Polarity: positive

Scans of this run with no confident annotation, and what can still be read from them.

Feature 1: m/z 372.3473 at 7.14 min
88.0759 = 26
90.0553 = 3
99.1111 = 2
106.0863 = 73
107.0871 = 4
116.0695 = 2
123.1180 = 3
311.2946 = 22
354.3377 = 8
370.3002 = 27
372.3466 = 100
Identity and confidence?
[M+H]+ of C22H45NO3; probably N,N-bis(2-hydroxyethyl)octadecanamide, CCCCCCCCCCCCCCCCCC(=O)N(CCO)CCO or a near isomer.
Peaks:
- 88.0759 C4H10NO+
- 90.0553 C3H8NO2+
- 106.0863 C4H12NO2+
- 311.2946 C20H39O2+ (loss of C2H7NO)
- 354.3377 C22H44NO2+ (loss of H2O)
- 372.3466 C22H46NO3+ (precursor)
Chance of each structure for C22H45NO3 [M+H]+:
- N,N-bis(2-hydroxyethyl)octadecanamide, CCCCCCCCCCCCCCCCCC(=O)N(CCO)CCO 0.74
- not listed 0.26

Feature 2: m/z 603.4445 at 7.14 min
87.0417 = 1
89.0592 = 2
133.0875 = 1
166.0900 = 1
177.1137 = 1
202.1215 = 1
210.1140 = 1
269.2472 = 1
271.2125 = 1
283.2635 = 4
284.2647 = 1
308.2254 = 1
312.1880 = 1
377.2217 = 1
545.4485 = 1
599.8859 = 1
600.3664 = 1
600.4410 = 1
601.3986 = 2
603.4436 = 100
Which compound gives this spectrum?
Best ion formula, uncertain: C31H64NaO9+. Another ion of the same compound would help confirm this.

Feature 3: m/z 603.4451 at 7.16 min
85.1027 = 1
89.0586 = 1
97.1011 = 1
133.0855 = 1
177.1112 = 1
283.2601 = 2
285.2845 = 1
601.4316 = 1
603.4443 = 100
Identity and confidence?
Best ion formula, uncertain: C31H64NaO9+. Another ion of the same compound would help confirm this.

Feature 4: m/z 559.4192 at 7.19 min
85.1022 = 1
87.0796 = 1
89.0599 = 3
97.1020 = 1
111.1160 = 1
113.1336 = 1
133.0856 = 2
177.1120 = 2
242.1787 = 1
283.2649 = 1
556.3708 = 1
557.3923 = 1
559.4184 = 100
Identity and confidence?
Likely formula C29H60O8 ([M+Na]+, ion C29H60NaO8+). A better scan would help confirm this.
Peaks:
- 87.0796 C5H11O+
- 97.1020 C7H13+
- 111.1160 C8H15+
- 559.4184 C29H60NaO8+ (precursor)
Chance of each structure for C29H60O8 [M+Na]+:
- CCCCCCCCCCCCCCCOCCOCCOCCOCCOCCOCCOCCO 0.08
- CCCCCCCCCCCCOCCOCCOCCOCCOCCCCCOCCOCCO 0.06
- not listed 0.86

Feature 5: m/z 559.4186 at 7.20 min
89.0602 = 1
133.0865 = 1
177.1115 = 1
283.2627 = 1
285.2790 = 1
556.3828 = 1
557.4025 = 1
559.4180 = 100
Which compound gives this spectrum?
Likely formula C29H60O8 ([M+Na]+, ion C29H60NaO8+). A better scan would help confirm this.
Peaks:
- 283.2627 C18H35O2+
- 285.2790 C18H37O2+
- 559.4180 C29H60NaO8+ (precursor)
Chance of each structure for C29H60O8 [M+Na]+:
- CCCCCCCCCCCCCCCOCCOCCOCCOCCOCCOCCOCCO 0.08
- CCCCCCCCCCCCOCCOCCOCCOCCOCCCCCOCCOCCO 0.06
- not listed 0.86

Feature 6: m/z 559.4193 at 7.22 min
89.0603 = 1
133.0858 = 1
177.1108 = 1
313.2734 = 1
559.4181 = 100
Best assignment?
Likely formula C29H60O8 ([M+Na]+, ion C29H60NaO8+). A better scan would help confirm this.
Peaks:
- 313.2734 C19H37O3+
- 559.4181 C29H60NaO8+ (precursor)
Chance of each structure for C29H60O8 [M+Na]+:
- CCCCCCCCCCCCCCCOCCOCCOCCOCCOCCOCCOCCO 0.08
- CCCCCCCCCCCCOCCOCCOCCOCCOCCCCCOCCOCCO 0.06
- not listed 0.86

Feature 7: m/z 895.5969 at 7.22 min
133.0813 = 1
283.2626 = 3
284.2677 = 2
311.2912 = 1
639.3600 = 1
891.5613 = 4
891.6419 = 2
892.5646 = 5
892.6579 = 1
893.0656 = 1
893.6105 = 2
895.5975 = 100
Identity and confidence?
Best ion formula, uncertain: C44H88NaO16+. Another ion of the same compound would help confirm this.

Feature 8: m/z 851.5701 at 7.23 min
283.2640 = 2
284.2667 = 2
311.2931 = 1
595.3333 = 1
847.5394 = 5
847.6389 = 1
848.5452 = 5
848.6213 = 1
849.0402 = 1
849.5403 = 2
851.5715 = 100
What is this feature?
Best ion formula, uncertain: C42H84NaO15+. Another ion of the same compound would help confirm this.

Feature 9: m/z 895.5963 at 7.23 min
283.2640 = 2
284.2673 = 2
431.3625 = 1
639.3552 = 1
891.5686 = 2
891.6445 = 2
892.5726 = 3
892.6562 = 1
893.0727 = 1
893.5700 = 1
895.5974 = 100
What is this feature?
Best ion formula, uncertain: C44H88NaO16+. Another ion of the same compound would help confirm this.

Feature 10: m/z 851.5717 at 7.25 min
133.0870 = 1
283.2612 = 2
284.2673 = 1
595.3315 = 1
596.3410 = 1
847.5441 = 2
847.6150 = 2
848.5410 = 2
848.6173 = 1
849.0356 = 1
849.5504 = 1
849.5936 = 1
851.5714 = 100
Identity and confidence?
Best ion formula, uncertain: C42H84NaO15+. Another ion of the same compound would help confirm this.

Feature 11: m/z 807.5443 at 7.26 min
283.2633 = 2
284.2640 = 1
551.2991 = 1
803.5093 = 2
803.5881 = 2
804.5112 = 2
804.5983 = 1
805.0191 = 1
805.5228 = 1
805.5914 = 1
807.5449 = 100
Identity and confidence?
Best ion formula, uncertain: C40H80NaO14+. Another ion of the same compound would help confirm this.

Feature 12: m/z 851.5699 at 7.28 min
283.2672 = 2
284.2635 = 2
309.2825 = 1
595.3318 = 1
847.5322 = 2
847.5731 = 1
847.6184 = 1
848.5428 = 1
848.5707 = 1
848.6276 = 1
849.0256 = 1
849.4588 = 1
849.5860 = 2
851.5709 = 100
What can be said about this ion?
Best ion formula, uncertain: C42H84NaO15+. Another ion of the same compound would help confirm this.

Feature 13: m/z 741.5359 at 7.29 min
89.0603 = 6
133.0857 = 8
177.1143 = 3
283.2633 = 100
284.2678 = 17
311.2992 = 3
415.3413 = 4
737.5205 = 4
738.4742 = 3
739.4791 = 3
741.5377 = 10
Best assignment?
Tentatively CCCCCCCCCCCCCCCC(=O)OCCOCCOCCOCCOCCOCCOCCOCCOCCOCCOCCO or a related isomer (C38H76O13, [M+H]+).
Peaks:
- 89.0603 C4H9O2+
- 133.0857 C6H13O3+
- 283.2633 C18H35O2+
- 741.5377 C38H77O13+ (precursor)
Chance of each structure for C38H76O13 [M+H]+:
- CCCCCCCCCCCCCCCC(=O)OCCOCCOCCOCCOCCOCCOCCOCCOCCOCCOCCO 0.66
- not listed 0.34

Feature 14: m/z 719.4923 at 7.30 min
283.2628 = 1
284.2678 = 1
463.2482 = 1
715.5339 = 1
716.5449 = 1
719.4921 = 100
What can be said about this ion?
Best ion formula, uncertain: C36H72NaO12+. A better scan would help confirm this.

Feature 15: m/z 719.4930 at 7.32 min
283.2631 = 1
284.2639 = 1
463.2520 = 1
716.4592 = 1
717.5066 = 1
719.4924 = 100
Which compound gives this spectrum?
Best ion formula, uncertain: C36H72NaO12+. A better scan would help confirm this.

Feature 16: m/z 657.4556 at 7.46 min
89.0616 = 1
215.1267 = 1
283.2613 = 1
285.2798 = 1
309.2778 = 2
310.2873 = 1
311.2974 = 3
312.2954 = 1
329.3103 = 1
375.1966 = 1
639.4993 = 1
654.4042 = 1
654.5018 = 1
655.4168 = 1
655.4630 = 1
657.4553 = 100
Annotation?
Ion formula C34H66NaO10+; adduct and structure open. A better scan would help confirm this.

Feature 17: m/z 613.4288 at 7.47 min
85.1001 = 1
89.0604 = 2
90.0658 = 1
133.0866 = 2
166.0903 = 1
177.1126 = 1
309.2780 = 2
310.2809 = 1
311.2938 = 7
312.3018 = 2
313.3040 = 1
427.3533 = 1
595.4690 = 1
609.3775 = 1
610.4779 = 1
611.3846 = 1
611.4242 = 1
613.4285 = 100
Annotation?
Likely formula C32H62O9 ([M+Na]+, ion C32H62NaO9+). Class: Fatty Acyls. A better scan would help confirm this.
Peaks:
- 309.2780 C20H37O2+
- 311.2938 C20H39O2+
Chance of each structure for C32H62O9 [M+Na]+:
- CCCCCCCCC=CCCCCCCCC(=O)OCCOCCOCCOCCOCCOCCOCCO (in silico) 0.13
- not listed 0.87

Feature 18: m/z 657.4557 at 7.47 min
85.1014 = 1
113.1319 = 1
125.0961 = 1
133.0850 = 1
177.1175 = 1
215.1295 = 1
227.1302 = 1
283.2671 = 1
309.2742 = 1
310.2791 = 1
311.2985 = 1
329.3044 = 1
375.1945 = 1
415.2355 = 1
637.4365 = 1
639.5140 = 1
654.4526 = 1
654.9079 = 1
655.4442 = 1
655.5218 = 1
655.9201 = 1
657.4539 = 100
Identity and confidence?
Best ion formula, uncertain: C34H66NaO10+. A better scan would help confirm this.

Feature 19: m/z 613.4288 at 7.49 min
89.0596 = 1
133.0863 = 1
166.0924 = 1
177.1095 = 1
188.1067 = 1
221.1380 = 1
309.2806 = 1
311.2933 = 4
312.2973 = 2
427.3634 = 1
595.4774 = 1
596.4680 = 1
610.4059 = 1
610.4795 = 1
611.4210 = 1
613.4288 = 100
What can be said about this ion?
Ion formula C32H62NaO9+; adduct and structure open. A better scan would help confirm this.

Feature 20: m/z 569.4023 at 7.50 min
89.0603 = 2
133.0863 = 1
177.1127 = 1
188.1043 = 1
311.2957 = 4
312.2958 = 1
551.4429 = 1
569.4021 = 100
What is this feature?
Best ion formula, uncertain: C30H58NaO8+. A better scan would help confirm this.

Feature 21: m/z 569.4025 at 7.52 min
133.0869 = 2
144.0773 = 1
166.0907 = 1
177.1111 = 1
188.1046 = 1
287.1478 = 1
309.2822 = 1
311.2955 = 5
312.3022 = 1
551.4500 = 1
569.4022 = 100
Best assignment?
Best ion formula, uncertain: C30H58NaO8+. A better scan would help confirm this.
Peaks:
- 287.1478 C14H23O6+
- 311.2955 C20H39O2+
- 569.4022 C30H58NaO8+ (precursor)
Chance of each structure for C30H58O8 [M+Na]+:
- CCCCCCCCC=CCCCCCCCC(=O)OCCOCCOCCOCCOCCOCCO 0.26
- not listed 0.74

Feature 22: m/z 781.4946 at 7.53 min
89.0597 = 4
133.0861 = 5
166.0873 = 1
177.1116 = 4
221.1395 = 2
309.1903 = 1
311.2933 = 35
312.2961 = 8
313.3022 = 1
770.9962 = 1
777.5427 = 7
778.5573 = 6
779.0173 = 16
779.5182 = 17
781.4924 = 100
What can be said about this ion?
By mass alone: 133.0861 C6H13O3+, 89.0597 C4H9O2+. No confident formula. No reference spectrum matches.
